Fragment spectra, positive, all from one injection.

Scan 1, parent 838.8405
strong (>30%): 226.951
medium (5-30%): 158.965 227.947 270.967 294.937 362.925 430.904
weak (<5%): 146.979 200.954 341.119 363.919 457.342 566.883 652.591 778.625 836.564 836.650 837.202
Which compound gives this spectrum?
Reads as salt cluster ion (C12H8O20F6Na11+). tR 10.6 min.

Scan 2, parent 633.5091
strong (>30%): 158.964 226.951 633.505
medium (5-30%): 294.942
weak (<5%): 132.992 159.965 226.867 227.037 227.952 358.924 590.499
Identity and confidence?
Likely inorganic or metal-containing ion. tR 10.8 min.

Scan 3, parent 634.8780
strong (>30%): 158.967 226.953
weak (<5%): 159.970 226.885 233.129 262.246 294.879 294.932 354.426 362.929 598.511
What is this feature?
Likely inorganic or metal-containing ion. tR 11.0 min.

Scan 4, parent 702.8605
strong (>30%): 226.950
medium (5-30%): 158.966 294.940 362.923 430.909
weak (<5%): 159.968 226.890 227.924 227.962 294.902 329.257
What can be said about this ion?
Reads as salt cluster ion (C7H14O21P2Na9+). This scan alone may not settle the call. tR 11.0 min.

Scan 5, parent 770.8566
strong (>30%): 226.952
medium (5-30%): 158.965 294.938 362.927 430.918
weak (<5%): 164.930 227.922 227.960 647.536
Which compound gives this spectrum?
Reads as salt cluster ion (C11H7O18F6Na10+). tR 11.1 min.

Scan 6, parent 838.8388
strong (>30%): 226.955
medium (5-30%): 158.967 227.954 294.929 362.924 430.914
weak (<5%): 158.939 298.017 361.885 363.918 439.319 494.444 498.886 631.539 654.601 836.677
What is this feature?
Reads as salt cluster ion (C12H8O20F6Na11+). tR 11.2 min.

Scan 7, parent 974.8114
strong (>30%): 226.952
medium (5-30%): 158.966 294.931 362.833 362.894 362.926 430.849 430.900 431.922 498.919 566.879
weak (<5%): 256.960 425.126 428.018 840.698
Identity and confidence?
Ion formula probably C63H108NO6+. This scan alone may not settle the call. Some main peaks are unassigned, so the spectrum may be mixed. tR 11.3 min.

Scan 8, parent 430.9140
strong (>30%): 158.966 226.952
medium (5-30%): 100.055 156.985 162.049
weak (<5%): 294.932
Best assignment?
Reads as salt cluster ion (C6O6F9Na4+). tR 11.4 min.

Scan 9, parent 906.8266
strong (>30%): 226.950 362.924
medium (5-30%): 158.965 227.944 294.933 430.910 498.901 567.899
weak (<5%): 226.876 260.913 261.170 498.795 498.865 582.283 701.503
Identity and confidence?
Reads as salt cluster ion (C13H13O26Na14+). tR 11.6 min.

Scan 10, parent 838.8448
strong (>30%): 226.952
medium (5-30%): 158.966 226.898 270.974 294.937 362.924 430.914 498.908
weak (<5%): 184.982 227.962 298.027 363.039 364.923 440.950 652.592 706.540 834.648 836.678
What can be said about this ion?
Reads as salt cluster ion (C12H8O20F6Na11+). tR 11.7 min.

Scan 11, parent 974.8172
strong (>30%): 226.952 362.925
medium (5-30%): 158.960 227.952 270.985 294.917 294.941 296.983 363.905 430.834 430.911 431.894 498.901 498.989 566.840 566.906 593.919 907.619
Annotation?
Ion formula probably C63H108NO6+. This scan alone may not settle the call. Some main peaks are unassigned, so the spectrum may be mixed. tR 11.9 min.

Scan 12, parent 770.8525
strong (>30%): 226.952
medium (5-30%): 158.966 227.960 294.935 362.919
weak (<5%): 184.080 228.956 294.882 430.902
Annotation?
Reads as salt cluster ion (C11H7O18F6Na10+). tR 12.1 min.

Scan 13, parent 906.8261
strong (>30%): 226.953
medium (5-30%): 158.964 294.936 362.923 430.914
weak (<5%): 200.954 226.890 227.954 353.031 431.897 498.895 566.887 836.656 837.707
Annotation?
Reads as salt cluster ion (C13H13O26Na14+). tR 12.1 min.

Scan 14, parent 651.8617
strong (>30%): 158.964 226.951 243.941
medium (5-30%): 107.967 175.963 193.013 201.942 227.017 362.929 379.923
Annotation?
Likely inorganic or metal-containing ion. tR 12.2 min.

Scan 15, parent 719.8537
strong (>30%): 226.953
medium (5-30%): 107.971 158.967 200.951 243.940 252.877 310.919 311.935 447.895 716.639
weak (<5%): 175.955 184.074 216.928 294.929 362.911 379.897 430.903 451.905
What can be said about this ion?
Reads as salt cluster ion (C9H9NO21Na11+). tR 12.2 min.

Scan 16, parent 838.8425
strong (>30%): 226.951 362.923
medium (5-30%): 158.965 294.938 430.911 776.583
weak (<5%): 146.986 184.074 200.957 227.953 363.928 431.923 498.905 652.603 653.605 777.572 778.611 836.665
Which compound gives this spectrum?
Reads as salt cluster ion (C12H8O20F6Na11+). tR 12.2 min.

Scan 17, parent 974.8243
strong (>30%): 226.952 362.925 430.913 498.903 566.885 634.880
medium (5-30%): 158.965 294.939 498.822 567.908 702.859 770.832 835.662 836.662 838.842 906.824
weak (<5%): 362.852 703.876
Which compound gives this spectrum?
Reads as salt cluster ion (C14H14O28Na15+). tR 12.2 min.

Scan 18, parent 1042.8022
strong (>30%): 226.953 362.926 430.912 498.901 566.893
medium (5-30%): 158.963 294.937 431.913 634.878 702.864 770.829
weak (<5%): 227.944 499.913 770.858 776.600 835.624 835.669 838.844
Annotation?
Reads as salt cluster ion (C15H13O28F3Na15+). tR 12.2 min.

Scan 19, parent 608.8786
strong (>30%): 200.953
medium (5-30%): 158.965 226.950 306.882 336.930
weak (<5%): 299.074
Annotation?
Likely inorganic or metal-containing ion. tR 12.3 min.

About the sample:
Source given for the study: animalia
Mass spectrometer: maXis
Preparation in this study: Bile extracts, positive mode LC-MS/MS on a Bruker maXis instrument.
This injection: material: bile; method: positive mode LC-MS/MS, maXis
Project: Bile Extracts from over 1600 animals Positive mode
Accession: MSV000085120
